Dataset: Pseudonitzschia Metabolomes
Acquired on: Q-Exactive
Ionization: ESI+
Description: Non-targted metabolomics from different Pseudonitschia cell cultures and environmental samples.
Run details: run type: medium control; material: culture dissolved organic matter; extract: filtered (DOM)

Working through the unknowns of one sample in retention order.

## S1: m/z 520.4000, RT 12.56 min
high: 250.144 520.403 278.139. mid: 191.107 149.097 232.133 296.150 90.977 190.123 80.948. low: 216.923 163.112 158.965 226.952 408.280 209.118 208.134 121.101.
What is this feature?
Candidate ion formulas, none certain: C31H54NO5+ (score 0.83, explains 71%). Assuming C31H54NO5+: assigned ions: 296.150 C15H22NO5+, 278.139 C15H20NO4+, 250.144 C14H20NO3+, 232.133 C14H18NO2+, 191.107 C12H15O2+, 190.123 C12H16NO+, 163.112 C11H15O+, 149.097 C10H13O+. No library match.

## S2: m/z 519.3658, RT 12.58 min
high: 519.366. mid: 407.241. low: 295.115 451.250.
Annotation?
Best ion formula, uncertain: C29H52NaO6+. (p = 0.51).
Peaks: m/z 519.366 C29H52NaO6+ (precursor) | m/z 407.241 C21H36NaO6+ | m/z 295.115 C13H20NaO6+

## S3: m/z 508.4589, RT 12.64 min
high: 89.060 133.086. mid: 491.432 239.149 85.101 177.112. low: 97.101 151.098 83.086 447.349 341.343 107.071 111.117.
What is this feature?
[M+NH4]+ of C28H58O6; a weak lead is 2-[2-[2-[2-(2-octadecoxyethoxy)ethoxy]ethoxy]ethoxy]ethanol, CCCCCCCCCCCCCCCCCCOCCOCCOCCOCCOCCO or something close to it. (p = 0.60).
Peaks: m/z 491.432 C28H59O6+ | m/z 239.149 C10H23O6+ | m/z 151.098 C6H15O4+ | m/z 97.101 C7H13+ | m/z 85.101 C6H13+ | m/z 83.086 C6H11+
Structure candidates for C28H58O6 [M+NH4]+, most likely first: 2-[2-[2-[2-(2-octadecoxyethoxy)ethoxy]ethoxy]ethoxy]ethanol, CCCCCCCCCCCCCCCCCCOCCOCCOCCOCCOCCO 0.60 | none of these 0.40

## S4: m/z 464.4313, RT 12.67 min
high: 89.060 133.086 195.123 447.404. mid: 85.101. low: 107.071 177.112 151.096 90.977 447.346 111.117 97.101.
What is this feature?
[M+NH4]+ of C26H54O5; a weak lead is 2-[2-[2-(2-octadecoxyethoxy)ethoxy]ethoxy]ethanol, CCCCCCCCCCCCCCCCCCOCCOCCOCCOCCO or something close to it. (p = 0.69).
Peaks: m/z 447.404 C26H55O5+ | m/z 195.123 C8H19O5+ | m/z 151.096 C6H15O4+ | m/z 111.117 C8H15+ | m/z 107.071 C4H11O3+ | m/z 97.101 C7H13+ | m/z 85.101 C6H13+
Structure candidates for C26H54O5 [M+NH4]+, most likely first: 2-[2-[2-(2-octadecoxyethoxy)ethoxy]ethoxy]ethanol, CCCCCCCCCCCCCCCCCCOCCOCCOCCOCCO 0.69 | none of these 0.31

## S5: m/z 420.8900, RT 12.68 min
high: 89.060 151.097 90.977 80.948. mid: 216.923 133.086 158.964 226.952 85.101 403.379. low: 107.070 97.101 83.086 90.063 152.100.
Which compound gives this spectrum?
Reads as inorganic or metal-containing ion. A better scan would help confirm this. (p = 0.78)

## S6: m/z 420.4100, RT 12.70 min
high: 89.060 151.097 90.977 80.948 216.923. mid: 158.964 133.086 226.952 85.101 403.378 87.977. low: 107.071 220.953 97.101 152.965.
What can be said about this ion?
By mass alone: 151.097 C6H15O4+, 133.086 C6H13O3+, 107.071 C4H11O3+, 97.101 C7H13+, 89.060 C4H9O2+, 85.101 C6H13+. Possible markers: 133.086 (polyethylene glycol unit), 89.060 (polyethylene glycol unit). No formula scored well. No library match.

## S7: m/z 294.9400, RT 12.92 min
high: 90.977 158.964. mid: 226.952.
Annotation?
Reads as inorganic or metal-containing ion. (p = 0.80)

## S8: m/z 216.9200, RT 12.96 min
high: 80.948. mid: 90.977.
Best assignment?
Reads as inorganic or metal-containing ion. A better scan would help confirm this. (p = 0.62)

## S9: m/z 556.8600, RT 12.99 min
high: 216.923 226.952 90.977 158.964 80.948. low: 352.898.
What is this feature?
Reads as inorganic or metal-containing ion. (p = 0.80)

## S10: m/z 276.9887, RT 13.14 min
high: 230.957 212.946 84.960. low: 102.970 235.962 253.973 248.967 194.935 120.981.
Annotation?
Reads as inorganic or metal-containing ion. (p = 0.80)

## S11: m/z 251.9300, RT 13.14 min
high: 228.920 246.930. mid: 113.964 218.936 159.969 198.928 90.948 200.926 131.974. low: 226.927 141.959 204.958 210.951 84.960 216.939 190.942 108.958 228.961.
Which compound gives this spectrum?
Reads as inorganic or metal-containing ion. (p = 0.80)

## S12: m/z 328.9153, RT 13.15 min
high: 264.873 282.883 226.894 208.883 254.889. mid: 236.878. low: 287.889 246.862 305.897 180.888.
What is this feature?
Reads as inorganic or metal-containing ion. (p = 0.80)

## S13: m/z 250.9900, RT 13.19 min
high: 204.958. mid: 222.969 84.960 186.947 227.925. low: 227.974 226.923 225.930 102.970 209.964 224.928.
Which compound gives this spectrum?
Reads as inorganic or metal-containing ion. (p = 0.80)

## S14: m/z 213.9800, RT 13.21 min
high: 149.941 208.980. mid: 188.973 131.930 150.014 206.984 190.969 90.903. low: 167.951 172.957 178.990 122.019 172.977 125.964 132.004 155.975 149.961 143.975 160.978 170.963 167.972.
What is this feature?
Reads as inorganic or metal-containing ion. (p = 0.80)

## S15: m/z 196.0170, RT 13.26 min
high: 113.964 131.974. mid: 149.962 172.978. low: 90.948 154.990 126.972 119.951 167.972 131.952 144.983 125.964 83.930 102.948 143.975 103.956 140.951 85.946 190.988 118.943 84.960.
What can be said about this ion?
Reads as inorganic or metal-containing ion. (p = 0.80)
